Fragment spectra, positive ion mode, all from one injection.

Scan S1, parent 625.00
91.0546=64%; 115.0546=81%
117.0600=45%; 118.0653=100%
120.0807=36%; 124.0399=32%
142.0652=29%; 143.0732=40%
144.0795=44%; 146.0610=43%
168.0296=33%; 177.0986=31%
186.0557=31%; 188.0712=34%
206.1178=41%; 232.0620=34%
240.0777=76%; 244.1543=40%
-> Reads as inorganic or metal-containing ion. This scan alone may not settle the call. (p = 0.78). Eluted at 148 s.

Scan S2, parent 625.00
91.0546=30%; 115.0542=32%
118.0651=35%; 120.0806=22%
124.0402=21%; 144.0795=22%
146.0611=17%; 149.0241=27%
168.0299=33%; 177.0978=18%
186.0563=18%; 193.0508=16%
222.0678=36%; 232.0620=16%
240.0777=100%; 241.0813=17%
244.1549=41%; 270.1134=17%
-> Reads as inorganic or metal-containing ion. This scan alone may not settle the call. (p = 0.78). Eluted at 146 s.

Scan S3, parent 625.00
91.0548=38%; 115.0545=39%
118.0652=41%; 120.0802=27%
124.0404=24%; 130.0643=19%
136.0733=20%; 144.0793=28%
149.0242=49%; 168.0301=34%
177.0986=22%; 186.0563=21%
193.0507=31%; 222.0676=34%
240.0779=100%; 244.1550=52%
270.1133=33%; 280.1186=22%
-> Reads as inorganic or metal-containing ion. This scan alone may not settle the call. (p = 0.78). Eluted at 146 s.

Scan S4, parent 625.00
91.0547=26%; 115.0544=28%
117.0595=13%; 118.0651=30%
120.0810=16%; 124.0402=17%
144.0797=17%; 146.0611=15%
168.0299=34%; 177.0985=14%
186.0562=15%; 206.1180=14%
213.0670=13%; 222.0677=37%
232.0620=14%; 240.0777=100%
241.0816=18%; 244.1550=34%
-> Reads as inorganic or metal-containing ion. This scan alone may not settle the call. (p = 0.78). Eluted at 146 s.

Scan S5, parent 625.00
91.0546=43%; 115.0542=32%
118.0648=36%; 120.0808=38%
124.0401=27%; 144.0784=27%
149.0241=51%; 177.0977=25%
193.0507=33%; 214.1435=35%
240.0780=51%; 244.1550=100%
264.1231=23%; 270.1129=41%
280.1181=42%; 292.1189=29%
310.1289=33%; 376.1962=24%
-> Reads as inorganic or metal-containing ion. This scan alone may not settle the call. (p = 0.78). Eluted at 144 s.

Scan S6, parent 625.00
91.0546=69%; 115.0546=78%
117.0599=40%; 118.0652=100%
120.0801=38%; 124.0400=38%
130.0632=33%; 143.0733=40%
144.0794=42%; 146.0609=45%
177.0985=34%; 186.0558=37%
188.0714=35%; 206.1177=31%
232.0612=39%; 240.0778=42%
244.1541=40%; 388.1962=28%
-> Reads as inorganic or metal-containing ion. This scan alone may not settle the call. (p = 0.78). Eluted at 148 s.

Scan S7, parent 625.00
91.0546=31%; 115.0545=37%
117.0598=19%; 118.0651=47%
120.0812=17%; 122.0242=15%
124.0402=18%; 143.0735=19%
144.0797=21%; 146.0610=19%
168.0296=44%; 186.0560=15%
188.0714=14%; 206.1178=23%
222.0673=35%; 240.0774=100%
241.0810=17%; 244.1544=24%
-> Reads as inorganic or metal-containing ion. This scan alone may not settle the call. (p = 0.78). Eluted at 147 s.

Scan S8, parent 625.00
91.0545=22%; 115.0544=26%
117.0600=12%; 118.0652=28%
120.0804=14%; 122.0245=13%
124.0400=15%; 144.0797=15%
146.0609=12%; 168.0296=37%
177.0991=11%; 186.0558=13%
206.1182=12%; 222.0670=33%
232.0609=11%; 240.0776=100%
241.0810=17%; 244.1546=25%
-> Reads as inorganic or metal-containing ion. This scan alone may not settle the call. (p = 0.78). Eluted at 147 s.

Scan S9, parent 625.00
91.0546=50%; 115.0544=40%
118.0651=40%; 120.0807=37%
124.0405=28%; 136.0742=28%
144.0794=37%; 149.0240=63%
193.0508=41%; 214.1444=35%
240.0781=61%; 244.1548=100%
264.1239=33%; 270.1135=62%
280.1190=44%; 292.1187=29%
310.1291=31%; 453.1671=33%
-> Reads as inorganic or metal-containing ion. This scan alone may not settle the call. (p = 0.78). Eluted at 144 s.

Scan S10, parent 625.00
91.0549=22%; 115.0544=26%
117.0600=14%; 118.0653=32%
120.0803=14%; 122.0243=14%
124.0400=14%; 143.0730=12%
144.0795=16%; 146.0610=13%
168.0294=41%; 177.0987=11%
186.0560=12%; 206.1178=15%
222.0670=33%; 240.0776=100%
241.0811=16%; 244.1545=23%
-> Reads as inorganic or metal-containing ion. This scan alone may not settle the call. (p = 0.78). Eluted at 147 s.

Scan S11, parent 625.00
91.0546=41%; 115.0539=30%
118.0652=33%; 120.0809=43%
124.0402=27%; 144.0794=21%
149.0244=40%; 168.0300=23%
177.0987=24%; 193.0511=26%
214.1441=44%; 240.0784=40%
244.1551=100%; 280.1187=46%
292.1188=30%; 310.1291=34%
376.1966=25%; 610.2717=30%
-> Reads as inorganic or metal-containing ion. This scan alone may not settle the call. (p = 0.78). Eluted at 143 s.

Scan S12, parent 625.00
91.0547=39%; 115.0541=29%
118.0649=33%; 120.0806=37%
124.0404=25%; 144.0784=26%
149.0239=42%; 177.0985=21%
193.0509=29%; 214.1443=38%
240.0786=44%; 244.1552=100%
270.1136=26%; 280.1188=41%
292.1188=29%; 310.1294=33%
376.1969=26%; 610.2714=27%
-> Reads as inorganic or metal-containing ion. This scan alone may not settle the call. (p = 0.78). Eluted at 144 s.

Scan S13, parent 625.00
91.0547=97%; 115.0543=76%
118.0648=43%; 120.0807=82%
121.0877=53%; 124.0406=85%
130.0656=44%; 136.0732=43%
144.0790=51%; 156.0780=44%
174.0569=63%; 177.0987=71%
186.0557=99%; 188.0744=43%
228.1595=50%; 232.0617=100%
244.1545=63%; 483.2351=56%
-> Reads as inorganic or metal-containing ion. This scan alone may not settle the call. (p = 0.78). Eluted at 150 s.

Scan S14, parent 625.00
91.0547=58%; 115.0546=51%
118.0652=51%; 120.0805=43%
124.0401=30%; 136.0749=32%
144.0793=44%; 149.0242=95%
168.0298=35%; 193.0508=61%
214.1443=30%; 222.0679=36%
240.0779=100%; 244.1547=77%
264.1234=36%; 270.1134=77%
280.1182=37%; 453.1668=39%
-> Reads as inorganic or metal-containing ion. This scan alone may not settle the call. (p = 0.78). Eluted at 145 s.

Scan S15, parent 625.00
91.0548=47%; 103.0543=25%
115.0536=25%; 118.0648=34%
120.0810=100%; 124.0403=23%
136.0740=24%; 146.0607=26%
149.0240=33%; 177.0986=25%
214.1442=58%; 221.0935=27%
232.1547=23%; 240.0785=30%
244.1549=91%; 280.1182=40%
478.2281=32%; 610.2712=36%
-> Reads as inorganic or metal-containing ion. This scan alone may not settle the call. (p = 0.78). Eluted at 143 s.

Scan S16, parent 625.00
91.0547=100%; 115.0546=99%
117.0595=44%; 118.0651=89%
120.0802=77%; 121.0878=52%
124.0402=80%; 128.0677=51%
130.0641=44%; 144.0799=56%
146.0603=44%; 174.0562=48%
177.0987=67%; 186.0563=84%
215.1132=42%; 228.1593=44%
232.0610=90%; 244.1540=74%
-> Reads as inorganic or metal-containing ion. This scan alone may not settle the call. (p = 0.78). Eluted at 149 s.

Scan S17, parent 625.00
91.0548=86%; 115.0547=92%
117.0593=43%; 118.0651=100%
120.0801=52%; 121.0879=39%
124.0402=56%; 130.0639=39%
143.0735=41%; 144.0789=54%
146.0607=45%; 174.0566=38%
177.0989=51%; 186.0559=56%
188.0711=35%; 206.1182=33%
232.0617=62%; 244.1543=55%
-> Reads as inorganic or metal-containing ion. This scan alone may not settle the call. (p = 0.78). Eluted at 148 s.

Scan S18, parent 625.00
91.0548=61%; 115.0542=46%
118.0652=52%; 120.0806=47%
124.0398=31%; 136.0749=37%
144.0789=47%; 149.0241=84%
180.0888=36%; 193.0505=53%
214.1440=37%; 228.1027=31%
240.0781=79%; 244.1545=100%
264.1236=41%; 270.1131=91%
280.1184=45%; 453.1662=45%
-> Reads as inorganic or metal-containing ion. This scan alone may not settle the call. (p = 0.78). Eluted at 145 s.

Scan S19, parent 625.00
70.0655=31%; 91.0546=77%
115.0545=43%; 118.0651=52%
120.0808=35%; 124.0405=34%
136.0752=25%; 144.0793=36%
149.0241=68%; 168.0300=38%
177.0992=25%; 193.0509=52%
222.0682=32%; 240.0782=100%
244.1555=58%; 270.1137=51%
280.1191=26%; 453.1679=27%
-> Reads as inorganic or metal-containing ion. This scan alone may not settle the call. (p = 0.78). Eluted at 146 s.

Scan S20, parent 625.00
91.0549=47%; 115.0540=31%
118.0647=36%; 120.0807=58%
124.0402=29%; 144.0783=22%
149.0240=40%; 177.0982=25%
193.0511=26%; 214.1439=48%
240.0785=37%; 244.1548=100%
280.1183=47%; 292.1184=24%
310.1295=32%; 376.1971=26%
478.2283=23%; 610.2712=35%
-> Reads as inorganic or metal-containing ion. This scan alone may not settle the call. (p = 0.78). Eluted at 143 s.

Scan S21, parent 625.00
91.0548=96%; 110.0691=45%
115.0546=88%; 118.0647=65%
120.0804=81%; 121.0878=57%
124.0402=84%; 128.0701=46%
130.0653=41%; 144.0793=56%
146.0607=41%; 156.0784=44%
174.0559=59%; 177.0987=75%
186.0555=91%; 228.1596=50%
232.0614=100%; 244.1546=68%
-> Reads as inorganic or metal-containing ion. This scan alone may not settle the call. (p = 0.78). Eluted at 149 s.

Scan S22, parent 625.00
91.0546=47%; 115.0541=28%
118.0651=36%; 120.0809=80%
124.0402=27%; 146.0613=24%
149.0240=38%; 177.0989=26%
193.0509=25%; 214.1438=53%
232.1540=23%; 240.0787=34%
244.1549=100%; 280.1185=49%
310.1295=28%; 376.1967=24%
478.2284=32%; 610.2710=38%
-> Reads as inorganic or metal-containing ion. This scan alone may not settle the call. (p = 0.78). Eluted at 143 s.

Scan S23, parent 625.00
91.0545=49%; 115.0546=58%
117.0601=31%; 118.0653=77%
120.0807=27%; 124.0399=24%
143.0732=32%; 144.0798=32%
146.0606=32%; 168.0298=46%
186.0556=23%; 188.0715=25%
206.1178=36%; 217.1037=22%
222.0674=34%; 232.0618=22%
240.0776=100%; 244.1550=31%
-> Reads as inorganic or metal-containing ion. This scan alone may not settle the call. (p = 0.78). Eluted at 148 s.

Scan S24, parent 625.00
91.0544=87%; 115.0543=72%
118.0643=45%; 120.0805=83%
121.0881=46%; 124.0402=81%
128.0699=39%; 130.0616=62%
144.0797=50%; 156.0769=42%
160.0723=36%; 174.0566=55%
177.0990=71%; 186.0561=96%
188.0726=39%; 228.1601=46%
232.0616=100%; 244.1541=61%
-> Reads as inorganic or metal-containing ion. This scan alone may not settle the call. (p = 0.78). Eluted at 149 s.

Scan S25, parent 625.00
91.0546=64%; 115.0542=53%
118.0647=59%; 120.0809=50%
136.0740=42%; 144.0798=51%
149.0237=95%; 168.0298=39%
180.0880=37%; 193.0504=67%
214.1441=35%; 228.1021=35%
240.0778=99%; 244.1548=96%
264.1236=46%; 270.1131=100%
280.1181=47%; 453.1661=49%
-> Reads as inorganic or metal-containing ion. This scan alone may not settle the call. (p = 0.78). Eluted at 145 s.

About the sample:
Source given for the study: cover crops
Sample: setting: hydroponic; material: root exudate; method: UPLC T3 column, positive mode, Q-TOF DIA
Dataset: CoverCrop RootExudates LCMS/MS DIA
